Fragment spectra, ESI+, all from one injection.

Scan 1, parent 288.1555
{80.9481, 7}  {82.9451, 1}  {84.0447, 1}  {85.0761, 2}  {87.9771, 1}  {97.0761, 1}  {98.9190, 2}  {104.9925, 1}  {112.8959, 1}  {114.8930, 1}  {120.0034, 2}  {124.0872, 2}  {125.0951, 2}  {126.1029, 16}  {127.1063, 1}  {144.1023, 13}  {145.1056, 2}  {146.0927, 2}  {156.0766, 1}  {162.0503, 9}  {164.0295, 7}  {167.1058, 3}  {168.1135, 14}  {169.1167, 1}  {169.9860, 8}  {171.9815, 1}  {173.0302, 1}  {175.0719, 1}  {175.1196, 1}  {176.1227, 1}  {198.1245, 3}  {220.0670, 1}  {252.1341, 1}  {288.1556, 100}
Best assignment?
Mass differences fit C6H10O5 to 126.1029. Fragments with one fitting formula: 168.1135 C8H14N3O+, 146.0927 C5H12N3O2+, 144.1023 C7H14NO2+, 126.1029 C6H12N3+, 124.0872 C6H10N3+, 85.0761 C4H9N2+. Formula candidates: C12H22N3O5+ (51% of fragment height). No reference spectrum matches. Observed at 0.2 min.

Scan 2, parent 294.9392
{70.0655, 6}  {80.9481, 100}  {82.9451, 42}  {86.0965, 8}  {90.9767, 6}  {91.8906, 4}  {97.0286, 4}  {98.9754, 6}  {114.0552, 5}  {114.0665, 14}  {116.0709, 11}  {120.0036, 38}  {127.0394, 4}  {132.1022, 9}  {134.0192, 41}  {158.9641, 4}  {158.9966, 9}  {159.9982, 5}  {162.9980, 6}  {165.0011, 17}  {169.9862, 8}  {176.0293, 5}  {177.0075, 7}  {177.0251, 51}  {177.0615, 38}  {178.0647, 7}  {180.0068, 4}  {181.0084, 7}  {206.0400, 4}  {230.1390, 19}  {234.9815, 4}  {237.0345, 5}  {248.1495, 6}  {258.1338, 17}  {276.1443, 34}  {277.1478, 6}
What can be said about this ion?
Likely salt cluster ion: C4O4F6Na3+. This scan alone may not settle the call. Observed at 0.2 min.

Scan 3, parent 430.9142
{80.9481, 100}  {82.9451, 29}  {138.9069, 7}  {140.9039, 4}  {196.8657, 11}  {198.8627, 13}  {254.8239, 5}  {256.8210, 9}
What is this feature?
Likely inorganic or metal-containing ion. Observed at 0.2 min.
